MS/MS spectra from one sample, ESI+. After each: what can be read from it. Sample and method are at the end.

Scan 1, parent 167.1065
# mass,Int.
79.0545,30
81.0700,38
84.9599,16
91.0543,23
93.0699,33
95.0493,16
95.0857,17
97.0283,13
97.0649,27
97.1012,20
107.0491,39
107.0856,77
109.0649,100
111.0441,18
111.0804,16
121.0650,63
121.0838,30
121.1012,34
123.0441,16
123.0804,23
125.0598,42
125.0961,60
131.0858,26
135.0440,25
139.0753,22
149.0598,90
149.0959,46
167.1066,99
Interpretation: Peaks explained: 125.0961 C8H13O+, 121.0650 C8H9O+, 109.0649 C7H9O+, 107.0856 C8H11+. C10H15O2+; most likely C10H14O2 as [M+H]+. No structure assigned. Estimated probability 0.84. RT = 0.9 min

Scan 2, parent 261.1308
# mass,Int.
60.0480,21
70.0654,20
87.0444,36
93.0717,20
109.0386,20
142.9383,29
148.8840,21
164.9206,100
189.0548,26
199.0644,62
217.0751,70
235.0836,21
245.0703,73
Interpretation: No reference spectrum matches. No confident formula. Fragments with one fitting formula: 70.0654 C4H8N+. Possible markers: 70.0654 (proline immonium). RT = 0.8 min

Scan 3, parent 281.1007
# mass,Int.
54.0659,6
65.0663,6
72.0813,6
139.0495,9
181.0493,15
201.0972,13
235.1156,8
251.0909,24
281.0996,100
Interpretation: Ion formula probably C12H18NaO6+. A better scan would help confirm this. RT = 0.7 min

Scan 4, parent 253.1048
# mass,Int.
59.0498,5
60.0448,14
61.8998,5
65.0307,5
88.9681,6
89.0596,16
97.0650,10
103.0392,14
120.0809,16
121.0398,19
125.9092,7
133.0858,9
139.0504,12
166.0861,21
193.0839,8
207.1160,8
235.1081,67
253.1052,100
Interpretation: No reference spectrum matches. No confident formula. Precursor loses C2H4O2 to 193.0839. Fragments with one fitting formula: 120.0809 C8H10N+, 103.0392 C4H7O3+, 97.0650 C6H9O+, 89.0596 C4H9O2+, 60.0448 C2H6NO+. Possible markers: 120.0809 (phenylalanine immonium), 89.0596 (polyethylene glycol unit). RT = 0.9 min

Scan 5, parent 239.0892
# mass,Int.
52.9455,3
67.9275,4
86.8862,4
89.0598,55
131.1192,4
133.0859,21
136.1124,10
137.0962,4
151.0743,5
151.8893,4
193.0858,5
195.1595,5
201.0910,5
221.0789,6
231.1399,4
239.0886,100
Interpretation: C10H16NaO5+; most likely C10H16O5 as [M+Na]+. No structure assigned. A better scan would help confirm this. Estimated probability 0.87. RT = 1.0 min

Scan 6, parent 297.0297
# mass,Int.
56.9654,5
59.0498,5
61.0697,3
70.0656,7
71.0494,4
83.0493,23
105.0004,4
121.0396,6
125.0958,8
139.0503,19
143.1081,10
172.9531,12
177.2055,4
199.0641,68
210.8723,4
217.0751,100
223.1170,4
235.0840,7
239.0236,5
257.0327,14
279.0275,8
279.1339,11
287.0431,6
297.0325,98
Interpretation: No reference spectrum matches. No confident formula. Fragments with one fitting formula: 139.0503 C6H7N2O2+, 83.0493 C5H7O+, 70.0656 C4H8N+. RT = 0.7 min

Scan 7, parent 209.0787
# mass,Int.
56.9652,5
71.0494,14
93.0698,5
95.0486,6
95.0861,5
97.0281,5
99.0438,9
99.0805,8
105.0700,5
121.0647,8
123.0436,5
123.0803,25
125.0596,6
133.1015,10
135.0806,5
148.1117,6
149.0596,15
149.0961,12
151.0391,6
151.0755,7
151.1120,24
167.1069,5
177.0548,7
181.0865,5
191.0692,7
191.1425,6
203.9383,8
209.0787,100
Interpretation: Peaks explained: 149.0596 C9H9O2+, 123.0803 C8H11O+. Ion formula probably C9H14NaO4+. Estimated probability 0.56. RT = 0.9 min

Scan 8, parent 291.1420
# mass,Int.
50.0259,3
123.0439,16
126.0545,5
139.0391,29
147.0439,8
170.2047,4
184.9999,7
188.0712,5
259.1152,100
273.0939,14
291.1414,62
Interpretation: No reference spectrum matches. No confident formula. Precursor loses CH4O to 259.1152. Fragments with one fitting formula: 123.0439 C7H7O2+. RT = 0.9 min

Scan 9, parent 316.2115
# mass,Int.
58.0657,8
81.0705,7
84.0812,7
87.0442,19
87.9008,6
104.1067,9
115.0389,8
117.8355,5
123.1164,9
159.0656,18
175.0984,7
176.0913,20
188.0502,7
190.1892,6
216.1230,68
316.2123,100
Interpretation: Tentatively COC(=O)CCC(=O)OCCN1C(C)(C)CC(O)CC1(C)C (C16H29NO5, [M+H]+). A better scan would help confirm this. Estimated probability 0.53. RT = 1.0 min.
Structure candidates for C16H29NO5 [M+H]+, most likely first: COC(=O)CCC(=O)OCCN1C(C)(C)CC(O)CC1(C)C: 53% | C=C(CC(=O)OC)OOCCN1C(C)(C)CC(O)CC1(C)C: 5% | COC(=O)CCC(=O)OCCN1C(C)(C)CCC(O)C1(C)C: 3% | something else: 39%

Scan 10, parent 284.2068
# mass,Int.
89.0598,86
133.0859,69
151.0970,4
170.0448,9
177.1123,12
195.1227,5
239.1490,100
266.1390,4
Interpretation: Fragments: 239.1490 C10H23O6+, 195.1227 C8H19O5+, 133.0859 C6H13O3+, 89.0598 C4H9O2+. Tentatively 3,6,9,12,15-Pentaoxaheptadecan-1-ol, CCOCCOCCOCCOCCOCCO (C12H26O6, [M+NH4]+). Class: Organooxygen compounds. Estimated probability 0.54. RT = 0.6 min.
Structure candidates for C12H26O6 [M+NH4]+, most likely first: 3,6,9,12,15-Pentaoxaheptadecan-1-ol, CCOCCOCCOCCOCCOCCO: 54% | something else: 46%

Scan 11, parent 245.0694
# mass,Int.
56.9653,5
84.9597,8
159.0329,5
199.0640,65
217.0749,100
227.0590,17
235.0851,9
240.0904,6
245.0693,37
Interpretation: Reads as metal adduct ion. Estimated probability 0.85. RT = 0.8 min

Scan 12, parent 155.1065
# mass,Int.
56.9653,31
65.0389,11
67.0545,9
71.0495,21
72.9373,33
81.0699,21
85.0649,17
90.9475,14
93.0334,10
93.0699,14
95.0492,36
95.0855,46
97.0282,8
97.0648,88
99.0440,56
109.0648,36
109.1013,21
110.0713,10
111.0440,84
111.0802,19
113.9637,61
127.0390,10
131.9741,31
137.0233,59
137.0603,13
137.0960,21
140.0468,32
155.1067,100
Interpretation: Assigned ions: 111.0440 C6H7O2+, 97.0648 C6H9O+. C9H15O2+; most likely C9H14O2 as [M+H]+. No structure assigned. Estimated probability 0.84. RT = 0.8 min

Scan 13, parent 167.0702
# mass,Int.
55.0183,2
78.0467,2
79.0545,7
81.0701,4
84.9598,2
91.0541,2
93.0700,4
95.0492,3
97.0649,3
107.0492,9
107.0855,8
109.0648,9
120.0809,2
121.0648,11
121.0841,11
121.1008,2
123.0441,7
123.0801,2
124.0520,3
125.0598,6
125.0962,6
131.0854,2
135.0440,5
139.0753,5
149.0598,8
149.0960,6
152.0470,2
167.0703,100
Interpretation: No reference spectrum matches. No confident formula. Precursor loses H2O to 149.0598, C2H2O to 125.0598, CH2O2 to 121.0648, C2H4O2 to 107.0492. Fragments with one fitting formula: 123.0441 C7H7O2+, 121.0648 C8H9O+, 109.0648 C7H9O+, 107.0855 C8H11+, 107.0492 C7H7O+. RT = 0.6 min

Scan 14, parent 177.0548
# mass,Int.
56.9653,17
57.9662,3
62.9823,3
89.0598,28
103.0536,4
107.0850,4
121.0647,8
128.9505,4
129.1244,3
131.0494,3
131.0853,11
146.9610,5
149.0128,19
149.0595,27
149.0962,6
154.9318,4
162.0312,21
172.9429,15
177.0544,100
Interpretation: Fragments: 149.0595 C9H9O2+, 131.0494 C9H7O+, 121.0647 C8H9O+, 103.0536 C8H7+. The ion is C10H9O3+. RT = 0.7 min

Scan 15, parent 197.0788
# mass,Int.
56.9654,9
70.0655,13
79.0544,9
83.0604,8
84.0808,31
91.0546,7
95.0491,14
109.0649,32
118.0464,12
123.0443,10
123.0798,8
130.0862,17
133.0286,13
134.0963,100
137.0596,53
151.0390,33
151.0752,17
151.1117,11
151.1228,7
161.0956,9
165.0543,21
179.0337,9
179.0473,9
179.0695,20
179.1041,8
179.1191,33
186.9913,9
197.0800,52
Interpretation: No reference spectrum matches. No confident formula. Precursor loses H2O to 179.0695. Fragments with one fitting formula: 130.0862 C6H12NO2+, 123.0443 C7H7O2+, 95.0491 C6H7O+. RT = 0.7 min

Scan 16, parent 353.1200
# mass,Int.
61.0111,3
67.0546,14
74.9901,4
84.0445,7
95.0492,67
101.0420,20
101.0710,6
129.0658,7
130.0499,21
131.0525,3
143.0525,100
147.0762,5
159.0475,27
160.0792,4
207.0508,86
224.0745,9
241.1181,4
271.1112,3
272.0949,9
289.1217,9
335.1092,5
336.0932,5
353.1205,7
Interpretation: Peaks explained: 207.0508 C8H15O2S2+, 159.0475 C7H11O2S+, 143.0525 C7H11OS+, 130.0499 C5H8NO3+, 101.0420 C5H9S+, 95.0492 C6H7O+. C13H25N2O5S2+; most likely C13H24N2O5S2 as [M+H]+. No structure assigned. Class: Carboxylic acids and derivatives. Estimated probability 0.73. RT = 0.6 min

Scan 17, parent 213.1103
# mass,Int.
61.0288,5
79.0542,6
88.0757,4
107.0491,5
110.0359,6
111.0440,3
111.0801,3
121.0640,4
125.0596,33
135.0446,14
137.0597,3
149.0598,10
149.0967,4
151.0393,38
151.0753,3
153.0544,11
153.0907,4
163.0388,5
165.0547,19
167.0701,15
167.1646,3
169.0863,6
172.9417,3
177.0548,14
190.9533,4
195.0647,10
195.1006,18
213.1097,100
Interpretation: Ion formula probably C9H18NaO4+. This spectrum alone may not be enough to confirm it. RT = 1.0 min

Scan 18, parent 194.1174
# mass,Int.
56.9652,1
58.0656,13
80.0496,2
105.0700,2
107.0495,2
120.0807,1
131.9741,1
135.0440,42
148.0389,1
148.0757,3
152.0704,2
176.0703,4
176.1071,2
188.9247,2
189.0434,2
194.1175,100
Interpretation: Fragment formulas: 148.0757 C9H10NO+, 135.0440 C8H7O2+, 107.0495 C7H7O+, 105.0700 C8H9+, 80.0496 C5H6N+, 58.0656 C3H8N+. [M]+ of C11H16NO2; a weak lead is (4-carboxyphenyl)methyl-trimethylazanium, C[N+](C)(C)Cc1ccc(C(=O)O)cc1 or something close to it. Estimated probability 0.51. RT = 0.6 min.
Structure candidates for C11H16NO2 [M]+, most likely first: (4-carboxyphenyl)methyl-trimethylazanium, C[N+](C)(C)Cc1ccc(C(=O)O)cc1: 49% | (3-carboxyphenyl)methyl-trimethylazanium, C[N+](C)(C)Cc1cccc(C(=O)O)c1: 6% | something else: 45%

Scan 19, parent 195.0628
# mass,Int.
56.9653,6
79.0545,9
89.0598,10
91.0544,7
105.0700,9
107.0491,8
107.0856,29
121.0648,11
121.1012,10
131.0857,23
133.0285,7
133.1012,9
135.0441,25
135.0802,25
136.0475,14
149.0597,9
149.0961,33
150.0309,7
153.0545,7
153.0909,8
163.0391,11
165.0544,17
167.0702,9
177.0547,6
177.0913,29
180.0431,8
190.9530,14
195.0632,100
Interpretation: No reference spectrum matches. No confident formula. Fragments with one fitting formula: 153.0545 C8H9O3+, 89.0598 C4H9O2+, 79.0545 C6H7+. Possible markers: 89.0598 (polyethylene glycol unit). RT = 0.9 min

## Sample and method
Sample origin: Homo sapiens
Acquired on: Q Exactive
Study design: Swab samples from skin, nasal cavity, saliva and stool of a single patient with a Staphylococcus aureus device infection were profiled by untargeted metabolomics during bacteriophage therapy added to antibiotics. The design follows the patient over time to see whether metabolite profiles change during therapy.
This injection: method: C18 reverse phase, positive ESI, Q Exactive; treatment: bacteriophage therapy with antibiotics; extract: ethanol-water (1:1); time: day 20; clinical group: Staphylococcus aureus device infection; material: skin swab
Project: Bacteriophage
Repository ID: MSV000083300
